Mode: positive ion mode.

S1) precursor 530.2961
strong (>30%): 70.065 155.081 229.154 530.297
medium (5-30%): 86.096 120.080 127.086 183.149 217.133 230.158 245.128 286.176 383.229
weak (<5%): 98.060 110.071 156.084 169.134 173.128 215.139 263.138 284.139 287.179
Tentatively CCC(C)C(NC(=O)C1CCCN1C(=O)CNC(=O)C1CCCN1C(=O)C(N)Cc1ccccc1)C(=O)O or a related isomer (C27H39N5O6, [M+H]+). Class: Polypeptides. Estimated probability 0.53. Elutes at 268 s.
Structure candidates for C27H39N5O6 [M+H]+, most likely first: 40% CCC(C)C(NC(=O)C1CCCN1C(=O)CNC(=O)C1CCCN1C(=O)C(N)Cc1ccccc1)C(=O)O | 4% CC(C)CC(NC(=O)C1CCCN1C(=O)CNC(=O)C1CCCN1C(=O)C(N)Cc1ccccc1)C(=O)O (in silico) | 56% not listed
Annotated peaks: 530.297 = C27H40N5O6+ precursor | 383.229 = C18H31N4O5+ loss of C9H9NO | 286.176 = C13H24N3O4+ | 284.139 = C16H18N3O2+ | 263.138 = C14H19N2O3+ | 245.128 = C14H17N2O2+ | 229.154 = C11H21N2O3+ | 217.133 = C13H17N2O+ | 215.139 = C10H19N2O3+ | 173.128 = C8H17N2O2+ | 155.081 = C7H11N2O2+ | 127.086 = C6H11N2O+ | 110.071 = C5H8N3+ | 98.060 = C5H8NO+ | 86.096 = C5H12N+ | 70.065 = C4H8N+

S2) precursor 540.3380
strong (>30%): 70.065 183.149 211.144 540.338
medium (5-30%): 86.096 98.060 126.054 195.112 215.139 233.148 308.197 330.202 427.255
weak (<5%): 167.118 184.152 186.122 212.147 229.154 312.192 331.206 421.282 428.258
Tentatively CCC(C)C(N)C(=O)N1CCCC1C(=O)N1CCCC1C(=O)NC(CC(C)C)C(=O)NC(C(=O)O)C(C)O or a related isomer (C26H45N5O7, [M+H]+). Class: Polypeptides. Estimated probability 0.52. Elutes at 269 s.
Structure candidates for C26H45N5O7 [M+H]+, most likely first: 28% CCC(C)C(N)C(=O)N1CCCC1C(=O)N1CCCC1C(=O)NC(CC(C)C)C(=O)NC(C(=O)O)C(C)O | 3% CCC(C)C(N)C(=O)N1CCCC1C(=O)N1CCCC1C(=O)NC(C(=O)NC(C(=O)O)C(C)O)C(C)CC (in silico) | 3% CC(C)CC(N)C(=O)N1CCCC1C(=O)N1CCCC1C(=O)NC(CC(C)C)C(=O)NC(C(=O)O)C(C)O (in silico) | 66% not listed
Annotated peaks: 540.338 = C26H46N5O7+ precursor | 427.255 = C20H35N4O6+ loss of C6H11NO | 330.202 = C15H28N3O5+ | 312.192 = C15H26N3O4+ | 308.197 = C16H26N3O3+ | 233.148 = C10H21N2O4+ | 229.154 = C11H21N2O3+ | 215.139 = C10H19N2O3+ | 211.144 = C11H19N2O2+ | 195.112 = C10H15N2O2+ | 186.122 = C8H16N3O2+ | 167.118 = C9H15N2O+ | 126.054 = C6H8NO2+ | 98.060 = C5H8NO+ | 86.096 = C5H12N+ | 70.065 = C4H8N+

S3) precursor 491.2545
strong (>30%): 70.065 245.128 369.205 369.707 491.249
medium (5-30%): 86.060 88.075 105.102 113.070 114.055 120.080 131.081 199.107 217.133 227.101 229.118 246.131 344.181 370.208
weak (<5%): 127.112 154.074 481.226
Small ions: 131.081 C5H11N2O2+, 114.055 C5H8NO2+, 113.070 C5H9N2O+, 105.102 C4H13N2O+, 88.075 C4H10NO+, 86.060 C4H8NO+, 70.065 C4H8N+. Possible markers: 70.065 (proline immonium). No confident formula. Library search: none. Elutes at 269 s.

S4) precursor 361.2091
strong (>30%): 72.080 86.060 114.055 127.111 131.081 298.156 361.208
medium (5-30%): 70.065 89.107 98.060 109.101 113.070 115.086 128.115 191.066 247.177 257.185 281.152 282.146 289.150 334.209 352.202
Small ions: 131.081 C5H11N2O2+, 115.086 C5H11N2O+, 114.055 C5H8NO2+, 113.070 C5H9N2O+, 109.101 C8H13+, 89.107 C4H13N2+, 86.060 C4H8NO+, 72.080 C4H10N+, 70.065 C4H8N+. Possible markers: 70.065 (proline immonium). No confident formula. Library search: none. Elutes at 269 s.

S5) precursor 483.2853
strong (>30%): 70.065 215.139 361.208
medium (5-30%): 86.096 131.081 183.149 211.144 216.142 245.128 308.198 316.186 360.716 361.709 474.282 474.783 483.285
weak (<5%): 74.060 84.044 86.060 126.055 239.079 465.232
Small ions: 131.081 C5H11N2O2+, 86.096 C5H12N+, 70.065 C4H8N+. Possible markers: 70.065 (proline immonium). No confident formula. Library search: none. Elutes at 269 s.

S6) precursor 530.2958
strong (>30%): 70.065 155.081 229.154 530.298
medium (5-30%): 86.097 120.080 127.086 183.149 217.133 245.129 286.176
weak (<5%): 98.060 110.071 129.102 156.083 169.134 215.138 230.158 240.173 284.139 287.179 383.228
Tentatively CCC(C)C(NC(=O)C1CCCN1C(=O)CNC(=O)C1CCCN1C(=O)C(N)Cc1ccccc1)C(=O)O or a related isomer (C27H39N5O6, [M+H]+). Class: Polypeptides. Estimated probability 0.53. Elutes at 269 s.
Structure candidates for C27H39N5O6 [M+H]+, most likely first: 40% CCC(C)C(NC(=O)C1CCCN1C(=O)CNC(=O)C1CCCN1C(=O)C(N)Cc1ccccc1)C(=O)O | 4% CC(C)CC(NC(=O)C1CCCN1C(=O)CNC(=O)C1CCCN1C(=O)C(N)Cc1ccccc1)C(=O)O (in silico) | 56% not listed
Annotated peaks: 530.298 = C27H40N5O6+ precursor | 383.228 = C18H31N4O5+ loss of C9H9NO | 286.176 = C13H24N3O4+ | 284.139 = C16H18N3O2+ | 245.129 = C14H17N2O2+ | 240.173 = C17H22N+ | 229.154 = C11H21N2O3+ | 217.133 = C13H17N2O+ | 215.138 = C10H19N2O3+ | 169.134 = C9H17N2O+ | 155.081 = C7H11N2O2+ | 129.102 = C6H13N2O+ | 127.086 = C6H11N2O+ | 110.071 = C5H8N3+ | 98.060 = C5H8NO+ | 86.097 = C5H12N+ | 70.065 = C4H8N+

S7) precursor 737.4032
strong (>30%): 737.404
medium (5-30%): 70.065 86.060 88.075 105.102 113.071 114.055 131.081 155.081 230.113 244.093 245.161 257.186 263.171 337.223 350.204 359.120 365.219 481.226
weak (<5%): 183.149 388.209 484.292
Small ions: 131.081 C5H11N2O2+, 114.055 C5H8NO2+, 113.071 C5H9N2O+, 105.102 C4H13N2O+, 88.075 C4H10NO+, 86.060 C4H8NO+, 70.065 C4H8N+. Possible markers: 70.065 (proline immonium). No confident formula. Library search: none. Elutes at 270 s.

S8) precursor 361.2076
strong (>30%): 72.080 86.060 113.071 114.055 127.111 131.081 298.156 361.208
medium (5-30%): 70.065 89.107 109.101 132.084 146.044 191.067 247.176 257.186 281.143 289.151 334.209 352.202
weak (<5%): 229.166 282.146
Ion formula probably C15H29N4O6+. The call may need more than this one scan. Estimated probability 0.80. Elutes at 270 s.
Structure candidates for C15H28N4O6 [M+H]+, most likely first: 17% Ile-Gln-Thr, CCC(C)C(N)C(=O)NC(CCC(N)=O)C(=O)NC(C(=O)O)C(C)O | 5% Leu-Gln-Thr, CC(C)CC(N)C(=O)NC(CCC(N)=O)C(=O)NC(C(=O)O)C(C)O | 78% not listed
Annotated peaks: 361.208 = C15H29N4O6+ precursor | 289.151 = C11H21N4O5+ loss of C4H8O | 257.186 = C13H25N2O3+ loss of C2H4N2O3 | 247.176 = C10H23N4O3+ loss of C5H6O3 | 229.166 = C10H21N4O2+ loss of C5H8O4 | 146.044 = C5H8NO4+ | 131.081 = C5H11N2O2+ | 127.111 = C8H15O+ | 114.055 = C5H8NO2+ | 113.071 = C5H9N2O+ | 109.101 = C8H13+ | 89.107 = C4H13N2+ | 86.060 = C4H8NO+ | 72.080 = C4H10N+ | 70.065 = C4H8N+

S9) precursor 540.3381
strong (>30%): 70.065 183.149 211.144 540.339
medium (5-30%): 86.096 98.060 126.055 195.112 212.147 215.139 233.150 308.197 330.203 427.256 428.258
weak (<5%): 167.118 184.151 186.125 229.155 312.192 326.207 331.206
Tentatively CCC(C)C(N)C(=O)N1CCCC1C(=O)N1CCCC1C(=O)NC(CC(C)C)C(=O)NC(C(=O)O)C(C)O or a related isomer (C26H45N5O7, [M+H]+). Class: Polypeptides. Estimated probability 0.52. Elutes at 270 s.
Structure candidates for C26H45N5O7 [M+H]+, most likely first: 28% CCC(C)C(N)C(=O)N1CCCC1C(=O)N1CCCC1C(=O)NC(CC(C)C)C(=O)NC(C(=O)O)C(C)O | 3% CCC(C)C(N)C(=O)N1CCCC1C(=O)N1CCCC1C(=O)NC(C(=O)NC(C(=O)O)C(C)O)C(C)CC (in silico) | 3% CC(C)CC(N)C(=O)N1CCCC1C(=O)N1CCCC1C(=O)NC(CC(C)C)C(=O)NC(C(=O)O)C(C)O (in silico) | 66% not listed
Annotated peaks: 540.339 = C26H46N5O7+ precursor | 330.203 = C15H28N3O5+ | 326.207 = C16H28N3O4+ | 312.192 = C15H26N3O4+ | 308.197 = C16H26N3O3+ | 233.150 = C10H21N2O4+ | 229.155 = C11H21N2O3+ | 215.139 = C10H19N2O3+ | 211.144 = C11H19N2O2+ | 195.112 = C10H15N2O2+ | 167.118 = C9H15N2O+ | 126.055 = C6H8NO2+ | 98.060 = C5H8NO+ | 86.096 = C5H12N+ | 70.065 = C4H8N+

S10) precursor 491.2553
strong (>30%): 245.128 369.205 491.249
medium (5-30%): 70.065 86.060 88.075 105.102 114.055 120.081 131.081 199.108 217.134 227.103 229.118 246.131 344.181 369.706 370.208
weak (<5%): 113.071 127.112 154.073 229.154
Small ions: 131.081 C5H11N2O2+, 114.055 C5H8NO2+, 105.102 C4H13N2O+, 88.075 C4H10NO+, 86.060 C4H8NO+, 70.065 C4H8N+. Possible markers: 70.065 (proline immonium). Candidate ion formulas, none certain: C26H39N2O5S+ (score 0.14, explains 94%). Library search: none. Elutes at 270 s.

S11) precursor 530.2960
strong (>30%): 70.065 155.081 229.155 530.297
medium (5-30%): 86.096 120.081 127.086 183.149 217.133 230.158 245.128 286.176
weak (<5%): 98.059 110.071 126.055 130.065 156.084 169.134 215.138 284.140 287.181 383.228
Tentatively CCC(C)C(NC(=O)C1CCCN1C(=O)CNC(=O)C1CCCN1C(=O)C(N)Cc1ccccc1)C(=O)O or a related isomer (C27H39N5O6, [M+H]+). Class: Polypeptides. Estimated probability 0.53. Elutes at 270 s.
Structure candidates for C27H39N5O6 [M+H]+, most likely first: 40% CCC(C)C(NC(=O)C1CCCN1C(=O)CNC(=O)C1CCCN1C(=O)C(N)Cc1ccccc1)C(=O)O | 4% CC(C)CC(NC(=O)C1CCCN1C(=O)CNC(=O)C1CCCN1C(=O)C(N)Cc1ccccc1)C(=O)O (in silico) | 56% not listed
Annotated peaks: 530.297 = C27H40N5O6+ precursor | 383.228 = C18H31N4O5+ loss of C9H9NO | 286.176 = C13H24N3O4+ | 284.140 = C16H18N3O2+ | 245.128 = C14H17N2O2+ | 229.155 = C11H21N2O3+ | 217.133 = C13H17N2O+ | 215.138 = C10H19N2O3+ | 169.134 = C9H17N2O+ | 155.081 = C7H11N2O2+ | 130.065 = C9H8N+ | 127.086 = C6H11N2O+ | 126.055 = C6H8NO2+ | 110.071 = C5H8N3+ | 98.059 = C5H8NO+ | 86.096 = C5H12N+ | 70.065 = C4H8N+

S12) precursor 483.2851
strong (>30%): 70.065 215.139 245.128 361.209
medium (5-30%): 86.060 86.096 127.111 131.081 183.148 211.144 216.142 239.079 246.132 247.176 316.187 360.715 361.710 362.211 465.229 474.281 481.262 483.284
Small ions: 131.081 C5H11N2O2+, 86.096 C5H12N+, 86.060 C4H8NO+, 70.065 C4H8N+. Possible markers: 70.065 (proline immonium). No confident formula. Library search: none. Elutes at 271 s.

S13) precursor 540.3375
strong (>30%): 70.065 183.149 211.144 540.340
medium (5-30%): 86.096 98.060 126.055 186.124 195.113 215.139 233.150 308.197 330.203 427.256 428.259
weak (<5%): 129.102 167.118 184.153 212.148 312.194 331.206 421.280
Tentatively CCC(C)C(N)C(=O)N1CCCC1C(=O)N1CCCC1C(=O)NC(CC(C)C)C(=O)NC(C(=O)O)C(C)O or a related isomer (C26H45N5O7, [M+H]+). Class: Polypeptides. Estimated probability 0.52. Elutes at 272 s.
Structure candidates for C26H45N5O7 [M+H]+, most likely first: 28% CCC(C)C(N)C(=O)N1CCCC1C(=O)N1CCCC1C(=O)NC(CC(C)C)C(=O)NC(C(=O)O)C(C)O | 3% CCC(C)C(N)C(=O)N1CCCC1C(=O)N1CCCC1C(=O)NC(C(=O)NC(C(=O)O)C(C)O)C(C)CC (in silico) | 3% CC(C)CC(N)C(=O)N1CCCC1C(=O)N1CCCC1C(=O)NC(CC(C)C)C(=O)NC(C(=O)O)C(C)O (in silico) | 66% not listed
Annotated peaks: 540.340 = C26H46N5O7+ precursor | 421.280 = C22H37N4O4+ loss of C4H9NO3 | 308.197 = C16H26N3O3+ | 233.150 = C10H21N2O4+ | 215.139 = C10H19N2O3+ | 211.144 = C11H19N2O2+ | 195.113 = C10H15N2O2+ | 167.118 = C9H15N2O+ | 129.102 = C6H13N2O+ | 126.055 = C6H8NO2+ | 98.060 = C5H8NO+ | 86.096 = C5H12N+ | 70.065 = C4H8N+

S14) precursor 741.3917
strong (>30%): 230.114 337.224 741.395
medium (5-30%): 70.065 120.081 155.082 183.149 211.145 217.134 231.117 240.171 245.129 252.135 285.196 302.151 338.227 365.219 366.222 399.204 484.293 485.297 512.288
Likely formula C36H52N8O9 ([M+H]+, ion C36H53N8O9+). Estimated probability 0.88. Elutes at 272 s.
Structure candidates for C36H52N8O9 [M+H]+, most likely first: 47% CCC(C)C(NC(=O)C1CCCN1C(=O)CNC(=O)C1CCCN1C(=O)C(N)Cc1ccccc1)C(=O)N1CCCC1C(=O)NC(CC(N)=O)C(=O)O | 53% not listed
Annotated peaks: 741.395 = C36H53N8O9+ precursor | 285.196 = C18H25N2O+ | 245.129 = C14H17N2O2+ | 217.134 = C13H17N2O+ | 211.145 = C11H19N2O2+ | 155.082 = C7H11N2O2+ | 70.065 = C4H8N+

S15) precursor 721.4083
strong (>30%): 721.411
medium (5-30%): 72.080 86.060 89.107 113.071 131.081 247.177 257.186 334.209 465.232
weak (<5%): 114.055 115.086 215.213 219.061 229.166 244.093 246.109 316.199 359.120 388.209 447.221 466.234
Ion formula probably C30H57N8O12+. Estimated probability 0.61. Elutes at 273 s.
Annotated peaks: 721.411 = C30H57N8O12+ precursor | 257.186 = C13H25N2O3+ | 247.177 = C10H23N4O3+ | 229.166 = C10H21N4O2+ | 215.213 = C12H27N2O+ | 131.081 = C5H11N2O2+ | 115.086 = C5H11N2O+ | 114.055 = C5H8NO2+ | 113.071 = C5H9N2O+ | 89.107 = C4H13N2+ | 86.060 = C4H8NO+ | 72.080 = C4H10N+

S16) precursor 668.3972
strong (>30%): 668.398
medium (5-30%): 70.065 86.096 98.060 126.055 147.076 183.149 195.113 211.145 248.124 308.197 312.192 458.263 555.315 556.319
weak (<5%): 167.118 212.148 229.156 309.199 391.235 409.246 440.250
Tentatively CCC(C)C(N)C(=O)N1CCCC1C(=O)N1CCCC1C(=O)NC(CC(C)C)C(=O)NC(C(=O)NC(CCC(N)=O)C(=O)O)C(C)O or a related isomer (C31H53N7O9, [M+H]+). Estimated probability 0.52. Elutes at 273 s.
Structure candidates for C31H53N7O9 [M+H]+, most likely first: 24% CCC(C)C(N)C(=O)N1CCCC1C(=O)N1CCCC1C(=O)NC(CC(C)C)C(=O)NC(C(=O)NC(CCC(N)=O)C(=O)O)C(C)O | 76% not listed
Annotated peaks: 668.398 = C31H54N7O9+ precursor | 458.263 = C25H36N3O5+ | 440.250 = C20H34N5O6+ | 308.197 = C16H26N3O3+ | 229.156 = C14H19N3+• | 211.145 = C11H19N2O2+ | 195.113 = C10H15N2O2+ | 167.118 = C9H15N2O+ | 147.076 = C5H11N2O3+ | 126.055 = C6H8NO2+ | 98.060 = C5H8NO+ | 86.096 = C5H12N+ | 70.065 = C4H8N+

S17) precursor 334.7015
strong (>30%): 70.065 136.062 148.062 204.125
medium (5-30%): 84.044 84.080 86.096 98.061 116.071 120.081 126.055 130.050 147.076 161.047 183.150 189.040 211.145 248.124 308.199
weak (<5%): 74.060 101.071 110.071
Small ions: 130.050 C5H8NO3+, 126.055 C6H8NO2+, 116.071 C5H10NO2+, 98.061 C5H8NO+, 86.096 C5H12N+, 84.080 C5H10N+, 84.044 C4H6NO+, 70.065 C4H8N+. Possible markers: 86.096 (leucine or isoleucine immonium), 84.044 (glutamate or glutamine fragment), 70.065 (proline immonium). No confident formula. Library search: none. Elutes at 273 s.

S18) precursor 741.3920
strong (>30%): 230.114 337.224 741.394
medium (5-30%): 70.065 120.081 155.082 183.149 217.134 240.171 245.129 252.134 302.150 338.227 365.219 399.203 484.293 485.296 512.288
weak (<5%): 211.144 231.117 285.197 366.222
Likely formula C36H52N8O9 ([M+H]+, ion C36H53N8O9+). Estimated probability 0.88. Elutes at 274 s.
Structure candidates for C36H52N8O9 [M+H]+, most likely first: 47% CCC(C)C(NC(=O)C1CCCN1C(=O)CNC(=O)C1CCCN1C(=O)C(N)Cc1ccccc1)C(=O)N1CCCC1C(=O)NC(CC(N)=O)C(=O)O | 53% not listed
Annotated peaks: 741.394 = C36H53N8O9+ precursor | 285.197 = C18H25N2O+ | 252.134 = C12H18N3O3+ | 245.129 = C14H17N2O2+ | 240.171 = C12H22N3O2+ | 217.134 = C13H17N2O+ | 211.144 = C11H19N2O2+ | 155.082 = C7H11N2O2+ | 70.065 = C4H8N+

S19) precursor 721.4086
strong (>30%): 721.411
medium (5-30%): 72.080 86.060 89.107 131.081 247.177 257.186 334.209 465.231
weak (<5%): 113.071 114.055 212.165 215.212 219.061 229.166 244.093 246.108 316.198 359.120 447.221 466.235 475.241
Ion formula probably C30H57N8O12+. Estimated probability 0.61. Elutes at 274 s.
Annotated peaks: 721.411 = C30H57N8O12+ precursor | 475.241 = C20H35N4O9+ | 334.209 = C13H28N5O5+ | 316.198 = C13H26N5O4+ | 257.186 = C13H25N2O3+ | 247.177 = C10H23N4O3+ | 229.166 = C10H21N4O2+ | 215.212 = C12H27N2O+ | 212.165 = C12H22NO2+ | 131.081 = C5H11N2O2+ | 114.055 = C5H8NO2+ | 113.071 = C5H9N2O+ | 89.107 = C4H13N2+ | 86.060 = C4H8NO+ | 72.080 = C4H10N+

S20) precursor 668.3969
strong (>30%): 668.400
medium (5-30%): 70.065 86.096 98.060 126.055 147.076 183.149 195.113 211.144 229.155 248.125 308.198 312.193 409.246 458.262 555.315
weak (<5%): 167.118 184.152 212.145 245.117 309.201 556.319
Tentatively CCC(C)C(N)C(=O)N1CCCC1C(=O)N1CCCC1C(=O)NC(CC(C)C)C(=O)NC(C(=O)NC(CCC(N)=O)C(=O)O)C(C)O or a related isomer (C31H53N7O9, [M+H]+). Class: Polypeptides. Estimated probability 0.52. Elutes at 275 s.
Structure candidates for C31H53N7O9 [M+H]+, most likely first: 19% CCC(C)C(N)C(=O)N1CCCC1C(=O)N1CCCC1C(=O)NC(CC(C)C)C(=O)NC(C(=O)NC(CCC(N)=O)C(=O)O)C(C)O | 81% not listed
Annotated peaks: 668.400 = C31H54N7O9+ precursor | 409.246 = C22H35NO6+• | 312.193 = C16H22N7+ | 245.117 = C15H17O3+ | 229.155 = C11H21N2O3+ | 211.144 = C11H19N2O2+ | 195.113 = C10H15N2O2+ | 167.118 = C9H15N2O+ | 147.076 = C5H11N2O3+ | 126.055 = C6H8NO2+ | 98.060 = C5H8NO+ | 86.096 = C5H12N+ | 70.065 = C4H8N+

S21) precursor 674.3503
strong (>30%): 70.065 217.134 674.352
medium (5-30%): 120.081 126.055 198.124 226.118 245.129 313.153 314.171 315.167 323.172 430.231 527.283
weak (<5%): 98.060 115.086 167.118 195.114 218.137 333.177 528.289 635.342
[M+H]+ of C32H47N7O9; probably CC(C)C(NC(=O)C(CO)NC(=O)C(CCC(N)=O)NC(=O)C1CCCN1C(=O)C1CCCN1C(=O)C(N)Cc1ccccc1)C(=O)O or a near isomer. Class: Polypeptides. Estimated probability 0.77. Elutes at 276 s.
Structure candidates for C32H47N7O9 [M+H]+, most likely first: 77% CC(C)C(NC(=O)C(CO)NC(=O)C(CCC(N)=O)NC(=O)C1CCCN1C(=O)C1CCCN1C(=O)C(N)Cc1ccccc1)C(=O)O | 23% not listed
Annotated peaks: 674.352 = C32H48N7O9+ precursor | 245.129 = C14H17N2O2+ | 226.118 = C10H16N3O3+ | 217.134 = C13H17N2O+ | 198.124 = C9H16N3O2+ | 167.118 = C9H15N2O+ | 126.055 = C6H8NO2+ | 115.086 = C5H11N2O+ | 98.060 = C5H8NO+ | 70.065 = C4H8N+

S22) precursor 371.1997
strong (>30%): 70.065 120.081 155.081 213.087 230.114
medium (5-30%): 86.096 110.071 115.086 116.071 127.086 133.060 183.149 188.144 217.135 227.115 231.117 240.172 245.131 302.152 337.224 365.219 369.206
Small ions: 116.071 C5H10NO2+, 115.086 C5H11N2O+, 86.096 C5H12N+, 70.065 C4H8N+. Possible markers: 70.065 (proline immonium). No confident formula. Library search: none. Elutes at 276 s.

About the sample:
Organism or sample type: Burkholderia
Acquired on: impact
Extract: solid-phase extraction
Strain: Burkholderia thailandensis E264
Time: 48 h
Medium: LB
Data set: Burkholderia trimethoprim LB
